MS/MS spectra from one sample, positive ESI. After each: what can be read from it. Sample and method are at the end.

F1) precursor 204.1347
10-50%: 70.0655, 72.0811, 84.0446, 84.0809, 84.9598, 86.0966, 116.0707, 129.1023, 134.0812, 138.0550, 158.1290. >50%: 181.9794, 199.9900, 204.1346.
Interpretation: Losses from the precursor: CH2O2 to 158.1290, C2H5NO2 to 129.1023. Small ions: 134.0812 C5H12NO3+, 116.0707 C5H10NO2+, 86.0966 C5H12N+, 84.0809 C5H10N+, 84.0446 C4H6NO+, 72.0811 C4H10N+, 70.0655 C4H8N+. Commonly read as 84.0809 (lysine or pipecolate immonium), though other structures fit. Formula: undetermined. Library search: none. Eluted at 0.3 min.

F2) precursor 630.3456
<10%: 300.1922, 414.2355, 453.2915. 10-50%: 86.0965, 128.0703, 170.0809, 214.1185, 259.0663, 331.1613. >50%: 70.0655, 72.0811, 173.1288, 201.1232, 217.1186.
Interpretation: Small ions: 86.0965 C5H12N+, 72.0811 C4H10N+, 70.0655 C4H8N+. Commonly read as 86.0965 (leucine or isoleucine immonium), 70.0655 (proline immonium), though other structures fit. Formula: undetermined. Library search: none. Eluted at 1.9 min.

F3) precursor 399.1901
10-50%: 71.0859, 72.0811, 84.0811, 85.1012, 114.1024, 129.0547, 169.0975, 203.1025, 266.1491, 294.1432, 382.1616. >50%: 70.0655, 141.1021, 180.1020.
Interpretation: Tentative composition C22H27N2O5+. Eluted at 0.7 min.
Peak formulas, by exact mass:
- 70.0655 = C4H8N+
- 71.0859 = C5H11+
- 72.0811 = C4H10N+
- 84.0811 = C5H10N+
- 85.1012 = C6H13+
- 129.0547 = C6H9O3+
- 141.1021 = C7H13N2O+
- 169.0975 = C8H13N2O2+
- 180.1020 = C10H14NO2+
- 203.1025 = C8H15N2O4+

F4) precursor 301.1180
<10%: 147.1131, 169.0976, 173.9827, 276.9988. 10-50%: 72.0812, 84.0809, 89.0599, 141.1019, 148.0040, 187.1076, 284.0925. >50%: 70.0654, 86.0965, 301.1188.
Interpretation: Losses from the precursor: NH3 to 284.0925. Ranked ion formulas (unconfirmed): C16H17N2O4+ (85% of fragment height). Top candidate: [M+H]+ of C16H16N2O4. If C16H17N2O4+: peaks explained: 284.0925 C16H14NO4+, 169.0976 C8H13N2O2+, 84.0809 C5H10N+, 72.0812 C4H10N+, 70.0654 C4H8N+. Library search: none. Eluted at 1.5 min.

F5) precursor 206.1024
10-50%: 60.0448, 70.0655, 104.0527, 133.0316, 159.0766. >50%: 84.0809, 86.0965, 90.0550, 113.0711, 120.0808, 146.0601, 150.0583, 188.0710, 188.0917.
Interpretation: Tentative composition C8H16NO5+. The call may need more than this one scan. Eluted at 0.4 min.

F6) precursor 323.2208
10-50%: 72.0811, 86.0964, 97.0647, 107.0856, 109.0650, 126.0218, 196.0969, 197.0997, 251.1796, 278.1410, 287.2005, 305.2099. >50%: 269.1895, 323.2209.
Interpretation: Losses from the precursor: H2O to 305.2099, 2 H2O to 287.2005, 3 H2O to 269.1895. Small ions: 107.0856 C8H11+, 86.0964 C5H12N+, 72.0811 C4H10N+. Commonly read as 86.0964 (leucine or isoleucine immonium), though other structures fit. Formula: undetermined. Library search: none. Eluted at 2.6 min.

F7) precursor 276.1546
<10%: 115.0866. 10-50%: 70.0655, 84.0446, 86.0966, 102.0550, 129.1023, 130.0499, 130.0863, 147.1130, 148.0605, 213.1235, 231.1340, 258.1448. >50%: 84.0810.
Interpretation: Losses from the precursor: H2O to 258.1448, CH3NO to 231.1340, C5H7NO3 to 147.1130. Small ions: 130.0499 C5H8NO3+, 115.0866 C5H11N2O+, 102.0550 C4H8NO2+, 86.0966 C5H12N+, 84.0810 C5H10N+, 84.0446 C4H6NO+, 70.0655 C4H8N+. Commonly read as 84.0810 (lysine or pipecolate immonium), 84.0446 (glutamate or glutamine fragment), though other structures fit. Formula: undetermined. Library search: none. Eluted at 0.3 min.

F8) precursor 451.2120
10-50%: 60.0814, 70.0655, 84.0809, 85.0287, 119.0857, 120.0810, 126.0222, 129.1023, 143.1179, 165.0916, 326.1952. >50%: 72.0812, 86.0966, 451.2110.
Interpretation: Small ions: 120.0810 C8H10N+, 119.0857 C9H11+, 86.0966 C5H12N+, 85.0287 C4H5O2+, 84.0809 C5H10N+, 72.0812 C4H10N+, 70.0655 C4H8N+, 60.0814 C3H10N+. Commonly read as 120.0810 (phenylalanine immonium), 86.0966 (leucine or isoleucine immonium), 85.0287 (the acylcarnitine marker), though other structures fit. Formula: undetermined. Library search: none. Eluted at 2.0 min.

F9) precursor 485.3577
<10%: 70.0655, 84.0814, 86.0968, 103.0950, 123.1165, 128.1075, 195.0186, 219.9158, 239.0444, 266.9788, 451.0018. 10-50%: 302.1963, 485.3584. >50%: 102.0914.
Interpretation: [M+H]+ of C26H48N2O6, probably CC1(C)CC(OC(=O)CCC(=O)OC2CC(C)(C)N(CCO)C(C)(C)C2)CC(C)(C)N1CCO. Eluted at 1.5 min.
Ranked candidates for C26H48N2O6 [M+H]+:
- CC1(C)CC(OC(=O)CCC(=O)OC2CC(C)(C)N(CCO)C(C)(C)C2)CC(C)(C)N1CCO: 0.70
- CCON1C(C)(C)CC(OC(=O)CCC(=O)OC2CC(C)(C)N(OCC)C(C)(C)C2)CC1(C)C: 0.04
- other: 0.26
Peak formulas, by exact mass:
- 70.0655 = C4H8N+
- 84.0814 = C5H10N+ tetrahydropyridinium (piperidine type)
- 86.0968 = C5H12N+
- 102.0914 = C5H12NO+
- 123.1165 = C9H15+
- 128.1075 = C7H14NO+
- 302.1963 = C15H28NO5+ (piece *OC(=O)CCC(=O)OC1CC(C)(C)N(CCO)C(C)(C)C1)
- 485.3584 = precursor

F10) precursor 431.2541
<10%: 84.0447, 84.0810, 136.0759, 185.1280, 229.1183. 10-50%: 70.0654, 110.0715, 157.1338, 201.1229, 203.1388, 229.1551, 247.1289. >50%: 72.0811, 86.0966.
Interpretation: C19H35N4O7+; most likely C19H34N4O7 as [M+H]+. No structure assigned. Eluted at 1.4 min.
Peak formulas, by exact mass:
- 70.0654 = C4H8N+
- 72.0811 = C4H10N+
- 84.0447 = C4H6NO+
- 84.0810 = C5H10N+
- 86.0966 = C5H12N+
- 110.0715 = C5H8N3+
- 136.0759 = C8H10NO+
- 157.1338 = C8H17N2O+
- 185.1280 = C9H17N2O2+
- 201.1229 = C9H17N2O3+
- 203.1388 = C9H19N2O3+
- 229.1183 = C10H17N2O4+
- 229.1551 = C11H21N2O3+
- 247.1289 = C10H19N2O5+

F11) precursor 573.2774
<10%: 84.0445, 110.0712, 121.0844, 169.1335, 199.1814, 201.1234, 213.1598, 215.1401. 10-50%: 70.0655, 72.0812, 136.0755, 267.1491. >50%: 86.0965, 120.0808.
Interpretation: Small ions: 120.0808 C8H10N+, 86.0965 C5H12N+, 84.0445 C4H6NO+, 72.0812 C4H10N+, 70.0655 C4H8N+. Commonly read as 120.0808 (phenylalanine immonium), 86.0965 (leucine or isoleucine immonium), 70.0655 (proline immonium), though other structures fit. Formula: undetermined. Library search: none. Eluted at 2.6 min.

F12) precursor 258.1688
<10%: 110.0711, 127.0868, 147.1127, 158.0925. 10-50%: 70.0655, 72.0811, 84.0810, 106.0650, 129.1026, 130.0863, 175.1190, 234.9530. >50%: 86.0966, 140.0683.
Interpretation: Tentative composition C13H24NO4+. The call may need more than this one scan. Eluted at 0.7 min.
Ranked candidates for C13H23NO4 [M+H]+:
- 4-oxo-4-(2,2,6,6-tetramethylpiperidin-4-yl)oxybutanoic acid, CC1(C)CC(OC(=O)CCC(=O)O)CC(C)(C)N1: 0.26
- other: 0.74
Peak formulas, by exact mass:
- 70.0655 = C4H8N+
- 72.0811 = C4H10N+
- 84.0810 = C5H10N+
- 86.0966 = C5H12N+
- 106.0650 = C7H8N+
- 130.0863 = C6H12NO2+

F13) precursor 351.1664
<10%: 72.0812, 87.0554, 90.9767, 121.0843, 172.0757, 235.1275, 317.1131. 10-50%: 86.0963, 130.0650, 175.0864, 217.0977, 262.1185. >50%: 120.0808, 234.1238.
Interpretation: [M+H]+ of C16H22N4O5; a weak lead is Asn-Phe-Ala, CC(NC(=O)C(Cc1ccccc1)NC(=O)C(N)CC(N)=O)C(=O)O or something close to it. Eluted at 0.9 min.
Ranked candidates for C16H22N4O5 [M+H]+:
- Asn-Phe-Ala, CC(NC(=O)C(Cc1ccccc1)NC(=O)C(N)CC(N)=O)C(=O)O: 0.12
- other: 0.88
Peak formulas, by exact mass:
- 72.0812 = C4H10N+
- 86.0963 = C5H12N+
- 87.0554 = C3H7N2O+
- 120.0808 = C8H10N+
- 130.0650 = C9H8N+
- 172.0757 = C11H10NO+
- 175.0864 = C10H11N2O+
- 217.0977 = C12H13N2O2+
- 234.1238 = C12H16N3O2+
- 262.1185 = C13H16N3O3+ loss of C3H7NO2

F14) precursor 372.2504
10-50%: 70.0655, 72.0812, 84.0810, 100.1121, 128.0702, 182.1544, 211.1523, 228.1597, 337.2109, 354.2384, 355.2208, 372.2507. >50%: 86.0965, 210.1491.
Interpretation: Losses from the precursor: H2O to 354.2384. Ranked ion formulas (unconfirmed): C18H34N3O5+ (96% of fragment height). Top candidate: [M+H]+ of C18H33N3O5. If C18H34N3O5+: peaks explained: 355.2208 C18H31N2O5+, 354.2384 C18H32N3O4+, 337.2109 C18H29N2O4+, 228.1597 C12H22NO3+, 210.1491 C12H20NO2+, 182.1544 C11H20NO+, 128.0702 C6H10NO2+, 100.1121 C6H14N+, 86.0965 C5H12N+, 84.0810 C5H10N+, 72.0812 C4H10N+, 70.0655 C4H8N+. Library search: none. Eluted at 2.1 min.

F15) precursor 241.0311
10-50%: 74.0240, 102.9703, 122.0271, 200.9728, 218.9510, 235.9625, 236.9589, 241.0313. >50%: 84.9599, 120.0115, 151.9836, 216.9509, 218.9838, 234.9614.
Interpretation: Composition C6H13N2O4S2+; not identified further. Much of the strong signal is not assigned to this ion. Eluted at 0.3 min.

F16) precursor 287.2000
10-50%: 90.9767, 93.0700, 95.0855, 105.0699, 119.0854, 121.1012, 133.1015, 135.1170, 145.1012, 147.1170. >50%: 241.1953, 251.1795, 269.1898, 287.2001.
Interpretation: Losses from the precursor: H2O to 269.1898, 2 H2O to 251.1795, CH2O2 to 241.1953. Small ions: 147.1170 C11H15+, 145.1012 C11H13+, 135.1170 C10H15+, 133.1015 C10H13+, 121.1012 C9H13+, 119.0854 C9H11+, 105.0699 C8H9+, 95.0855 C7H11+, 93.0700 C7H9+. Formula: undetermined. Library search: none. Eluted at 2.6 min.

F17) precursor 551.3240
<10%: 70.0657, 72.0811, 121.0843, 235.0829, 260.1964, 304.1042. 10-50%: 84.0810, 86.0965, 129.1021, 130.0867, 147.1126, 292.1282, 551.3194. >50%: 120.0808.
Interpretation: Small ions: 147.1126 C6H15N2O2+, 120.0808 C8H10N+, 86.0965 C5H12N+, 84.0810 C5H10N+, 70.0657 C4H8N+. Commonly read as 120.0808 (phenylalanine immonium), 86.0965 (leucine or isoleucine immonium), though other structures fit. Formula: undetermined. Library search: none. Eluted at 1.8 min.

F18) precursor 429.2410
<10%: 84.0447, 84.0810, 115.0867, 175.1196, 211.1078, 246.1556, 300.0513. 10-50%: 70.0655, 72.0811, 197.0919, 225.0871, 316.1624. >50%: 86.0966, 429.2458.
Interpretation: Small ions: 115.0867 C5H11N2O+, 86.0966 C5H12N+, 84.0810 C5H10N+, 84.0447 C4H6NO+, 72.0811 C4H10N+, 70.0655 C4H8N+. Commonly read as 86.0966 (leucine or isoleucine immonium), 70.0655 (proline immonium), though other structures fit. Ranked ion formulas (unconfirmed): C21H37N2O5S+ (87% of fragment height). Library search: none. Eluted at 1.0 min.

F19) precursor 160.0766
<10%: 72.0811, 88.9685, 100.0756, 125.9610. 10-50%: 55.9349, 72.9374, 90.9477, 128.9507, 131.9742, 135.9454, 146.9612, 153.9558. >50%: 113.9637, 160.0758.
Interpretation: Tentative composition C10H10NO+. May be an in-source fragment. Much of the strong signal is not assigned to this ion. Eluted at 0.4 min.

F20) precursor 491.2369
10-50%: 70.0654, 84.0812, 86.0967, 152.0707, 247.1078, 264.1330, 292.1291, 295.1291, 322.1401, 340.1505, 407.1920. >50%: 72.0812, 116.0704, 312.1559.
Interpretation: Small ions: 116.0704 C5H10NO2+, 86.0967 C5H12N+, 84.0812 C5H10N+, 72.0812 C4H10N+, 70.0654 C4H8N+. Commonly read as 86.0967 (leucine or isoleucine immonium), though other structures fit. Formula: undetermined. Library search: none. Eluted at 0.5 min.

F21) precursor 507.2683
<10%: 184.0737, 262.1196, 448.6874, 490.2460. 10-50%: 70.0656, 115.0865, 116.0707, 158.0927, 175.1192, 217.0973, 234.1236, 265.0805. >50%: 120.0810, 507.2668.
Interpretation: Small ions: 120.0810 C8H10N+, 116.0707 C5H10NO2+, 115.0865 C5H11N2O+, 70.0656 C4H8N+. Commonly read as 120.0810 (phenylalanine immonium), 70.0656 (proline immonium), though other structures fit. Formula: undetermined. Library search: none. Eluted at 0.5 min.

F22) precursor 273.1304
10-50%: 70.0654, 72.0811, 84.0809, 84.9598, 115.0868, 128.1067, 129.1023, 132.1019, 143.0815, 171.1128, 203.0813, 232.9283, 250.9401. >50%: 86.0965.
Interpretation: Small ions: 115.0868 C5H11N2O+, 86.0965 C5H12N+, 84.0809 C5H10N+, 72.0811 C4H10N+, 70.0654 C4H8N+. Commonly read as 86.0965 (leucine or isoleucine immonium), 84.0809 (lysine or pipecolate immonium), though other structures fit. Formula: undetermined. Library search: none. Eluted at 0.9 min.

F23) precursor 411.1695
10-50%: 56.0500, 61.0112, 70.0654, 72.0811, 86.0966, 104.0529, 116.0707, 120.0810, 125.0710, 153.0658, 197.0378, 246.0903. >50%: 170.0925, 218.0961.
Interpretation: Likely Asn-Met-Phe, CSCCC(NC(=O)C(N)CC(N)=O)C(=O)NC(Cc1ccccc1)C(=O)O or a close isomer (C18H26N4O5S, [M+H]+). Likely class: Polypeptides. Eluted at 2.2 min.
Ranked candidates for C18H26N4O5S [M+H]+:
- Asn-Met-Phe, CSCCC(NC(=O)C(N)CC(N)=O)C(=O)NC(Cc1ccccc1)C(=O)O: 0.77
- other: 0.23
Peak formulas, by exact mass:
- 56.0500 = C3H6N+
- 61.0112 = C2H5S+
- 70.0654 = C4H8N+
- 72.0811 = C4H10N+
- 86.0966 = C5H12N+
- 104.0529 = C4H10NS+
- 116.0707 = C5H10NO2+
- 120.0810 = C8H10N+
- 125.0710 = C6H9N2O+
- 153.0658 = C7H9N2O2+
- 170.0925 = C7H12N3O2+

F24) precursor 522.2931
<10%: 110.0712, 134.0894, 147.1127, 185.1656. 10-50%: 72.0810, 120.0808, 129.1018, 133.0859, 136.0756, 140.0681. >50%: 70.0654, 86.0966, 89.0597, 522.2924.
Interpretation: Small ions: 120.0808 C8H10N+, 89.0597 C4H9O2+, 86.0966 C5H12N+, 72.0810 C4H10N+, 70.0654 C4H8N+. Commonly read as 120.0808 (phenylalanine immonium), 89.0597 (polyethylene glycol unit), 86.0966 (leucine or isoleucine immonium), though other structures fit. Formula: undetermined. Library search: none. Eluted at 2.3 min.

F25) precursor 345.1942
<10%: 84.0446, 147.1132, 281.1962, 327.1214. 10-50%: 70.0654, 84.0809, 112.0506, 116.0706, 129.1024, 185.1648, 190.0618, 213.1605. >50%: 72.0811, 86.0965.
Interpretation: Small ions: 116.0706 C5H10NO2+, 86.0965 C5H12N+, 84.0809 C5H10N+, 84.0446 C4H6NO+, 72.0811 C4H10N+, 70.0654 C4H8N+. Commonly read as 86.0965 (leucine or isoleucine immonium), 70.0654 (proline immonium), though other structures fit. Formula: undetermined. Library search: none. Eluted at 0.6 min.

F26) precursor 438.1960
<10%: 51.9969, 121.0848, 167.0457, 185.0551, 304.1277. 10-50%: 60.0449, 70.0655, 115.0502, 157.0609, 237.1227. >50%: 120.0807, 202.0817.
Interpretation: Small ions: 120.0807 C8H10N+, 70.0655 C4H8N+, 60.0449 C2H6NO+. Commonly read as 120.0807 (phenylalanine immonium), though other structures fit. Formula: undetermined. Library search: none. Eluted at 1.0 min.

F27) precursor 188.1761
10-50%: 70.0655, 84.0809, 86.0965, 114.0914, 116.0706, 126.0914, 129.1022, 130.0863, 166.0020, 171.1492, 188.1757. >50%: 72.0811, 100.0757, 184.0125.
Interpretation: Tentatively N1-Acetylspermidine, CC(=O)NCCCNCCCCN (C9H21N3O, [M+H]+). Likely class: Carboximidic acids and derivatives. Eluted at 0.3 min.
Ranked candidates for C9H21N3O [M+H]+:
- N1-Acetylspermidine, CC(=O)NCCCNCCCCN: 0.64
- N8-Acetylspermidine, CC(=O)NCCCCNCCCN: 0.05
- other: 0.31
Peak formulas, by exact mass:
- 70.0655 = C4H8N+
- 72.0811 = C4H10N+
- 84.0809 = C5H10N+
- 86.0965 = C5H12N+
- 100.0757 = C5H10NO+ loss of C4H12N2
- 114.0914 = C6H12NO+ loss of C3H10N2
- 129.1022 = C6H13N2O+ loss of C3H9N
- 171.1492 = C9H19N2O+ loss of NH3
- 188.1757 = precursor

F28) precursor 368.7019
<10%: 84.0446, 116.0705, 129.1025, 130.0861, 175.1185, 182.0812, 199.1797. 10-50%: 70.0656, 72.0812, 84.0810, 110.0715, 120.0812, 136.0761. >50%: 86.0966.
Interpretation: Small ions: 120.0812 C8H10N+, 116.0705 C5H10NO2+, 86.0966 C5H12N+, 84.0810 C5H10N+, 84.0446 C4H6NO+, 72.0812 C4H10N+, 70.0656 C4H8N+. Commonly read as 120.0812 (phenylalanine immonium), 86.0966 (leucine or isoleucine immonium), 84.0810 (lysine or pipecolate immonium), though other structures fit. Formula: undetermined. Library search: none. Eluted at 1.8 min.

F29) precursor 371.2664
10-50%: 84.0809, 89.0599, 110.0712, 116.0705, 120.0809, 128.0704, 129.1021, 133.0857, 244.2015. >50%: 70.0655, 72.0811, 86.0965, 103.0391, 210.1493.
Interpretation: Tentative composition C18H35N4O4+. Eluted at 1.9 min.
Peak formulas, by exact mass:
- 70.0655 = C4H8N+
- 72.0811 = C4H10N+
- 84.0809 = C5H10N+
- 86.0965 = C5H12N+
- 103.0391 = C4H7O3+
- 110.0712 = C5H8N3+
- 116.0705 = C5H10NO2+
- 120.0809 = C8H10N+
- 128.0704 = C6H10NO2+
- 129.1021 = C6H13N2O+
- 210.1493 = C12H20NO2+
- 244.2015 = C12H26N3O2+

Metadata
Organism: Mus musculus
Instrument: Q Exactive
Preparation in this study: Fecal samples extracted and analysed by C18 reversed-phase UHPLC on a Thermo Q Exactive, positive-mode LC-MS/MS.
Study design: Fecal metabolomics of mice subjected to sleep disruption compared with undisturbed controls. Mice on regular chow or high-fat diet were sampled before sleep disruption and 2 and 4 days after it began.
This injection: strain: C57BL/6N; medium: high-fat diet; latitude and longitude as deposited: 42.06 N, 87.67 W; time: before sleep disruption; method: C18 RP UHPLC, Q Exactive, positive mode; material: feces; treatment: sleep disruption
Title: ONR MouseStudy
MassIVE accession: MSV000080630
